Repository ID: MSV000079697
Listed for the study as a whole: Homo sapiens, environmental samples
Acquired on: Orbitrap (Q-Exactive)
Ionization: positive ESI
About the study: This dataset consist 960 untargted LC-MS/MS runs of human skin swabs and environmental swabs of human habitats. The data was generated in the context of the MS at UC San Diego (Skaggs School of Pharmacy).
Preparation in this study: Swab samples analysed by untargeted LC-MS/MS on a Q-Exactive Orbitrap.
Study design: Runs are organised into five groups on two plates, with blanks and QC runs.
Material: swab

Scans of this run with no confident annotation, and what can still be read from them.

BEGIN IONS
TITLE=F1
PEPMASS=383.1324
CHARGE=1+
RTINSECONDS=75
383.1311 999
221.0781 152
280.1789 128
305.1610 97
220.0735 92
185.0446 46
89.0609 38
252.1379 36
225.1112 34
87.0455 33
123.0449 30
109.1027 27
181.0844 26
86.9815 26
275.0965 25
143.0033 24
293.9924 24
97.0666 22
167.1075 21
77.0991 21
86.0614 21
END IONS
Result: Best ion formula, uncertain: C16H24NaO9+. A better scan would help confirm this.

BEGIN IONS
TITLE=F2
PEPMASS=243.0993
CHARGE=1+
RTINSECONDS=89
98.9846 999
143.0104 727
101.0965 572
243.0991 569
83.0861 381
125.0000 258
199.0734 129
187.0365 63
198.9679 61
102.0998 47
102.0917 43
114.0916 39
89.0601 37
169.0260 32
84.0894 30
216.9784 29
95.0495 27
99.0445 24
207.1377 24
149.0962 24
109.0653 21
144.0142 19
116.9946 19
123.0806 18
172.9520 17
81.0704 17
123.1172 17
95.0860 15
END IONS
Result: [M+H]+ of C8H19O6P; best candidate, uncertain: 2-butoxyethyl 2-hydroxyethyl hydrogen phosphate, CCCCOCCOP(=O)(O)OCCO. Likely class: Organic phosphoric acids and derivatives.
Structure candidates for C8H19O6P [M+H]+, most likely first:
0.63 2-butoxyethyl 2-hydroxyethyl hydrogen phosphate, CCCCOCCOP(=O)(O)OCCO
0.37 other
Peak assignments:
83.0861 = C6H11+
98.9846 = H4O4P+
101.0965 = C6H13O+
125.0000 = C2H6O4P+
143.0104 = C2H8O5P+
187.0365 = C4H12O6P+ (loss of C4H8)
199.0734 = C6H16O5P+ (loss of C2H4O)
243.0991 = C8H20O6P+ precursor

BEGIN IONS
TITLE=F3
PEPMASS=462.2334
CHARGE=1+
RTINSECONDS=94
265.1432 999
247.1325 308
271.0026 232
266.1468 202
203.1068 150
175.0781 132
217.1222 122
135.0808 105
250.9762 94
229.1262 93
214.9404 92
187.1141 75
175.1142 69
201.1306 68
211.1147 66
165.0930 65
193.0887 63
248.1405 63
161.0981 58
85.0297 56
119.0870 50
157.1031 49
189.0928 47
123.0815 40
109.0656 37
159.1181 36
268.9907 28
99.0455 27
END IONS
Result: Likely formula C21H32O10 ([M+NH4]+, ion C21H36NO10+). Likely class: Prenol lipids. A better scan would help confirm this.
Structure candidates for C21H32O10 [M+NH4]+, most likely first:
0.40 dihydrophaseic acid 4-O-glucoside, CC(C=CC1(O)C2(C)COC1(C)CC(OC1OC(CO)C(O)C(O)C1O)C2)=CC(=O)O
0.10 CC1C2(OC3OC(CO)C(O)C(O)C3O)CC34CC(=O)OC3(CC(O)C4C)C1(C)CO2
0.50 other
Peak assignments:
135.0808 = C9H11O+
203.1068 = C13H15O2+
217.1222 = C14H17O2+
247.1325 = C15H19O3+
265.1432 = C15H21O4+

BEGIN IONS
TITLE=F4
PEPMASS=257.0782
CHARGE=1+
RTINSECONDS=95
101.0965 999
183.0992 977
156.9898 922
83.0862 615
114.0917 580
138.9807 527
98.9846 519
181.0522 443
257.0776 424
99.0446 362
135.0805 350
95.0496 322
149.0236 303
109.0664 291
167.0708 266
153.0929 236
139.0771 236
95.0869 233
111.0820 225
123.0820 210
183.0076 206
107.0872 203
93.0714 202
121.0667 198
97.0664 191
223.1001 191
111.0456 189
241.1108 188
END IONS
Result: Best ion formula, uncertain: C13H14NaO4+. Another ion of the same compound would help confirm this.

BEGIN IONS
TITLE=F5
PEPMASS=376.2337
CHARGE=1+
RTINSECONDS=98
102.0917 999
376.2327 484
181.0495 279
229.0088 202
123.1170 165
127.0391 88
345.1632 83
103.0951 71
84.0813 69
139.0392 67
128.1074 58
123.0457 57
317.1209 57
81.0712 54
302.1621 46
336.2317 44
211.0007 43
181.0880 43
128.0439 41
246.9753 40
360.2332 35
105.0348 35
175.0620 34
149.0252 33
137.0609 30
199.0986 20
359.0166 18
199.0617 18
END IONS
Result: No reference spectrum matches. Tentative formulas, best first: C18H34NO7+ (score 0.46, explains 52%). Low-mass fragments fit 139.0392 C7H7O3+, 128.1074 C7H14NO+, 127.0391 C6H7O3+, 123.1170 C9H15+, 102.0917 C5H12NO+, 84.0813 C5H10N+.

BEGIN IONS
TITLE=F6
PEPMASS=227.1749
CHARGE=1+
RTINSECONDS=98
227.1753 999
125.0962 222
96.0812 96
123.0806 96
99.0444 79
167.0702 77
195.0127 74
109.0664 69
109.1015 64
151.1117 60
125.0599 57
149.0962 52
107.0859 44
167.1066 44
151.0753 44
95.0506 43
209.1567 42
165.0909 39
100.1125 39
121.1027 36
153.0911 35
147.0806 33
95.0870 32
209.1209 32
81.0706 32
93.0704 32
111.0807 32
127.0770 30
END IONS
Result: Best ion formula, uncertain: C12H23N2O2+.
Peak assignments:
81.0706 = C6H9+
93.0704 = C7H9+
96.0812 = C6H10N+
99.0444 = C5H7O2+
100.1125 = C6H14N+
107.0859 = C8H11+
109.1015 = C8H13+
111.0807 = C7H11O+
123.0806 = C8H11O+
125.0599 = C7H9O2+
125.0962 = C8H13O+
149.0962 = C10H13O+ (loss of C2H10N2O)
151.1117 = C10H15O+ (loss of C2H8N2O)
153.0911 = C9H13O2+ (loss of C3H10N2)
167.1066 = C10H15O2+ (loss of C2H8N2)
227.1753 = C12H23N2O2+ precursor

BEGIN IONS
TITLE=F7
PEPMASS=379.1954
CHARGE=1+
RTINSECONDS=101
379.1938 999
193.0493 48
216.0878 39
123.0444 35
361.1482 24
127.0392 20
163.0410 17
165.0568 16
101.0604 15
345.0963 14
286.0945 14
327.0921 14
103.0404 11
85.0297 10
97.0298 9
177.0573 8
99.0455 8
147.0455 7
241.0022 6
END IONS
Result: Best ion formula, uncertain: C15H32NaO9+. Another ion of the same compound would help confirm this.

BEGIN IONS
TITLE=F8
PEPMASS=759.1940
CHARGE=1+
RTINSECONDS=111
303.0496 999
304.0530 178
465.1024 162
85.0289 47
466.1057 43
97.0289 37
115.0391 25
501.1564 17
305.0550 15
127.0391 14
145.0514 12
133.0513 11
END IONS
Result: Tentatively O=c1c(OC2OC(CO)C(O)C(O)C2OC2OCC(O)C(O)C2O)c(-c2ccc(O)c(O)c2)oc2cc(OC3OC(CO)C(O)C(O)C3O)cc(O)c12 or a related isomer (C32H38O21, [M+H]+). Likely class: Flavonoids.
Structure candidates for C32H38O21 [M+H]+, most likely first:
0.07 O=c1c(OC2OC(CO)C(O)C(O)C2OC2OCC(O)C(OC3OC(CO)C(O)C(O)C3O)C2O)c(-c2ccc(O)c(O)c2)oc2cc(O)cc(O)c12
0.04 O=c1c(OC2OC(CO)C(O)C(O)C2OC2OCC(O)C(O)C2O)c(-c2ccc(O)c(O)c2)oc2cc(OC3OC(CO)C(O)C(O)C3O)cc(O)c12
0.89 other
Peak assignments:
85.0289 = C4H5O2+
303.0496 = C15H11O7+
465.1024 = C21H21O12+

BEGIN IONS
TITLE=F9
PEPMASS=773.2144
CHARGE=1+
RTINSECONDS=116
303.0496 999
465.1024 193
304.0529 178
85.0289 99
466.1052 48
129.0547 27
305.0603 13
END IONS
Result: Tentatively CC1OC(OCC2OC(Oc3cc(O)c4c(=O)c(OC5OC(CO)C(O)C(O)C5O)c(-c5ccc(O)c(O)c5)oc4c3)C(O)C(O)C2O)C(O)C(O)C1O or a related isomer (C33H40O21, [M+H]+). Likely class: Flavonoids.
Peak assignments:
85.0289 = C4H5O2+
303.0496 = C15H11O7+
465.1024 = C21H21O12+

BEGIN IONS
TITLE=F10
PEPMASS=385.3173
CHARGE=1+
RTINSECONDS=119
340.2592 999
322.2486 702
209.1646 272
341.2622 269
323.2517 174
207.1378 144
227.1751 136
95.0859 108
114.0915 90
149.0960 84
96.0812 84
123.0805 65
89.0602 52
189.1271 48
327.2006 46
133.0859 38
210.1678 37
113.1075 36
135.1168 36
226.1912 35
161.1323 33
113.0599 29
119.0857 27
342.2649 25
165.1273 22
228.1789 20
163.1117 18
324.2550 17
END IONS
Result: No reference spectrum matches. Tentative formulas, best first: C20H41N4O3+ (score 0.28, explains 81%). Precursor loses C2H7N to 340.2592. Low-mass fragments fit 149.0960 C10H13O+, 123.0805 C8H11O+, 114.0915 C6H12NO+, 96.0812 C6H10N+, 95.0859 C7H11+, 89.0602 C4H9O2+.

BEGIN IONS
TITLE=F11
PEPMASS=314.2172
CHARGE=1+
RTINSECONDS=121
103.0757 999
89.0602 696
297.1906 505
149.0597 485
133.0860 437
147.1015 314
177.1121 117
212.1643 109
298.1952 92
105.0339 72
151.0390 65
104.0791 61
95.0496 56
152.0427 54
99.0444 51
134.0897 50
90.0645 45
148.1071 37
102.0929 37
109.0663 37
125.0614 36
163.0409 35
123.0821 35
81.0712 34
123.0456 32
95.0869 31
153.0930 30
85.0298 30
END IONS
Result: Likely hexaethylene glycol monomethyl ether, COCCOCCOCCOCCOCCOCCO (C13H28O7, [M+NH4]+).
Structure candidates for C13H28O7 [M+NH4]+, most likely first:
0.71 hexaethylene glycol monomethyl ether, COCCOCCOCCOCCOCCOCCO
0.29 other
Peak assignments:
89.0602 = C4H9O2+
95.0496 = C6H7O+
99.0444 = C5H7O2+
103.0757 = C5H11O2+ (*CCOCCOC)
105.0339 = C7H5O+
133.0860 = C6H13O3+
147.1015 = C7H15O3+ (*CCOCCOCCOC)
149.0597 = C9H9O2+
212.1643 = C12H22NO2+
297.1906 = C13H29O7+ (loss of NH3)

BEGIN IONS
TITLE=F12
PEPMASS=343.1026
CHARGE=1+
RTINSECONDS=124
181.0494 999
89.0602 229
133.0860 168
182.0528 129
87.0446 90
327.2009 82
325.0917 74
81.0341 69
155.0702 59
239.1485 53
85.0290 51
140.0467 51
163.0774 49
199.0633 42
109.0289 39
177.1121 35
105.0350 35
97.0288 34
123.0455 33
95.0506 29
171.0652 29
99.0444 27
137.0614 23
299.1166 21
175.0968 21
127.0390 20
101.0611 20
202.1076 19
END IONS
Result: Tentatively COc1cc(C(=O)OCC2OC(O)C(O)C(O)C2O)cc(OC)c1O or a related isomer (C15H20O10, [M+H-H2O]+).
Structure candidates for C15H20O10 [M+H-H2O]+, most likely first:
0.38 COc1cc(C(=O)OCC2OC(O)C(O)C(O)C2O)cc(OC)c1O
0.09 Benzoic acid + 1O, 2MeO, O-Hex, COc1cc(C(=O)OC2OC(CO)C(O)C(O)C2O)cc(OC)c1O
0.53 other
Peak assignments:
81.0341 = C5H5O+
85.0290 = C4H5O2+
87.0446 = C4H7O2+
89.0602 = C4H9O2+
133.0860 = C6H13O3+
155.0702 = C8H11O3+
181.0494 = C9H9O4+
325.0917 = C15H17O8+ (loss of H2O)

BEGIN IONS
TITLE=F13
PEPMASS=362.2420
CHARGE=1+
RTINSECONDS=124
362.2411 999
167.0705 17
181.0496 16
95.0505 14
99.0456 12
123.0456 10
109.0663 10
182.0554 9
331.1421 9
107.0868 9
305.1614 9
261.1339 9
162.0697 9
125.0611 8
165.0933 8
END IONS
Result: Best ion formula, uncertain: C18H33N3NaO3+. Another ion of the same compound would help confirm this.

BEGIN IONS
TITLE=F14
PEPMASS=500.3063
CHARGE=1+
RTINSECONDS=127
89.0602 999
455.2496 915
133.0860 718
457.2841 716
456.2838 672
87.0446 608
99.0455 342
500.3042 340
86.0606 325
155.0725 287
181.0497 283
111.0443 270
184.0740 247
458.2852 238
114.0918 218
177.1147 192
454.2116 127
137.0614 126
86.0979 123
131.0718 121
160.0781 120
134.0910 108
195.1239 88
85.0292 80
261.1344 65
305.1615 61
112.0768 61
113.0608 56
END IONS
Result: Best ion formula, uncertain: C22H46NO11+. Another ion of the same compound would help confirm this.
Peak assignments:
85.0292 = C4H5O2+
86.0606 = C4H8NO+
87.0446 = C4H7O2+
89.0602 = C4H9O2+
111.0443 = C6H7O2+
114.0918 = C6H12NO+
133.0860 = C6H13O3+
155.0725 = C11H9N+•
177.1147 = C11H15NO+•
181.0497 = C9H9O4+
184.0740 = C9H12O4+•
261.1344 = C12H21O6+
455.2496 = C20H39O11+ (loss of C2H7N)
500.3042 = C22H46NO11+ precursor

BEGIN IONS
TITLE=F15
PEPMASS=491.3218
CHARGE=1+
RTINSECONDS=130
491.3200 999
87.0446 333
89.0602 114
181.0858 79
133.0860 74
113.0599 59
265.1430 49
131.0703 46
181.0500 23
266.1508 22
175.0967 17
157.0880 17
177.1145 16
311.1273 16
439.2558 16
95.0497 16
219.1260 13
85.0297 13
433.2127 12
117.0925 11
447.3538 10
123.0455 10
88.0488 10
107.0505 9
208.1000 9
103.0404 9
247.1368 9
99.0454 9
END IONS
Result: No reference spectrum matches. No confident formula. Low-mass fragments fit 133.0860 C6H13O3+, 131.0703 C6H11O3+, 113.0599 C6H9O2+, 89.0602 C4H9O2+, 87.0446 C4H7O2+. Often a marker: 133.0860 (polyethylene glycol unit), 89.0602 (polyethylene glycol unit); isomers are possible.

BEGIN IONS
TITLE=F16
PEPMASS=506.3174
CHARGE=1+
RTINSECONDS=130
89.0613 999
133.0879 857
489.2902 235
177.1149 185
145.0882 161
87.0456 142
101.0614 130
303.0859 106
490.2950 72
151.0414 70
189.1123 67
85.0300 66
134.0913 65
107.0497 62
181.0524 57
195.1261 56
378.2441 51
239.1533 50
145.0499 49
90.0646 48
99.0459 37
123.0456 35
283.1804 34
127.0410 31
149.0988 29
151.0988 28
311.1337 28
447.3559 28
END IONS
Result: The ion is C21H48NO12+.
Peak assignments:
107.0497 = C7H7O+
145.0499 = C6H9O4+
177.1149 = C11H15NO+•
189.1123 = C9H17O4+
489.2902 = C21H45O12+ (loss of NH3)

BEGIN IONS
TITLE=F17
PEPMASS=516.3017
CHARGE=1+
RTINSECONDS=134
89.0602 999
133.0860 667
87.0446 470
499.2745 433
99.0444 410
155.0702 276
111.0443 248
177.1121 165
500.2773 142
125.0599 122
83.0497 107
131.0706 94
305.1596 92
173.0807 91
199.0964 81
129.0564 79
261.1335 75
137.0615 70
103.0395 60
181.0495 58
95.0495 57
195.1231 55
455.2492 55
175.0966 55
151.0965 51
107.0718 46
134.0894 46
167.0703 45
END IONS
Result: Best ion formula, uncertain: C22H46NO12+.
Structure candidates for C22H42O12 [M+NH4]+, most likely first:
0.28 OCCOCCOCCOCCOC1COC2C(OCCOCCOCCOCCO)COC12
0.06 O=C(CCCCC(=O)OCCOCCOCCOCCO)OCCOCCOCCOCCO
0.03 OCCOCCOCCOCCOCCOC1COC2C(OCCOCCOCCO)COC12 (in silico)
0.63 other
Peak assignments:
83.0497 = C5H7O+
87.0446 = C4H7O2+
89.0602 = C4H9O2+
95.0495 = C6H7O+
99.0444 = C5H7O2+
103.0395 = C4H7O3+
111.0443 = C6H7O2+
125.0599 = C7H9O2+
131.0706 = C6H11O3+
133.0860 = C6H13O3+
151.0965 = C6H15O4+
155.0702 = C8H11O3+
167.0703 = C9H11O3+
173.0807 = C8H13O4+
175.0966 = C8H15O4+
177.1121 = C8H17O4+
181.0495 = C9H9O4+
195.1231 = C8H19O5+
199.0964 = C10H15O4+
261.1335 = C12H21O6+
455.2492 = C20H39O11+ (loss of C2H7NO)
499.2745 = C22H43O12+ (loss of NH3)

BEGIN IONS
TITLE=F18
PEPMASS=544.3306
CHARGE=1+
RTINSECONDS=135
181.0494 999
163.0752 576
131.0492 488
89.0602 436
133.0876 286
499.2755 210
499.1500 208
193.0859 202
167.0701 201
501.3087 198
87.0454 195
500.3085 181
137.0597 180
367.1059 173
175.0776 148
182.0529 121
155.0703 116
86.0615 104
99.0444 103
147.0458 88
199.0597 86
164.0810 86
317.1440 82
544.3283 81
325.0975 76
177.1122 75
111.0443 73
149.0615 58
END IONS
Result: Best ion formula, uncertain: C24H50NO12+. A better scan would help confirm this.
Peak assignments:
89.0602 = C4H9O2+
99.0444 = C5H7O2+
111.0443 = C6H7O2+
131.0492 = C9H7O+
137.0597 = C8H9O2+
155.0703 = C8H11O3+
163.0752 = C10H11O2+
167.0701 = C9H11O3+
177.1122 = C8H17O4+
181.0494 = C9H9O4+
193.0859 = C11H13O3+
199.0597 = C9H11O5+
317.1440 = C11H25O10+
499.2755 = C22H43O12+ (loss of C2H7N)
500.3085 = C22H46NO11+ (loss of C2H4O)
544.3283 = C24H50NO12+ precursor

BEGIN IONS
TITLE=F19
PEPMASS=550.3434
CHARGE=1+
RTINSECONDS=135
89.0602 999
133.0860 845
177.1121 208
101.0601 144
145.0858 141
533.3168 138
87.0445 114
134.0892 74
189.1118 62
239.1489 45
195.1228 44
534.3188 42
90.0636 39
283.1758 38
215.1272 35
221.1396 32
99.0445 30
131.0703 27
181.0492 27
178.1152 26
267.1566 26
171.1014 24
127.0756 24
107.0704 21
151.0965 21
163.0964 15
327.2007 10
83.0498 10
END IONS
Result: Tentatively OCCOCCOCCOCC(COCCOCCO)(COCCOCCO)COCCOCCO or a related isomer (C23H48O13, [M+NH4]+).
Peak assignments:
87.0445 = C4H7O2+
89.0602 = C4H9O2+
101.0601 = C5H9O2+
133.0860 = C6H13O3+
145.0858 = C7H13O3+
177.1121 = C8H17O4+
189.1118 = C9H17O4+
195.1228 = C8H19O5+
239.1489 = C10H23O6+
533.3168 = C23H49O13+ (loss of NH3)
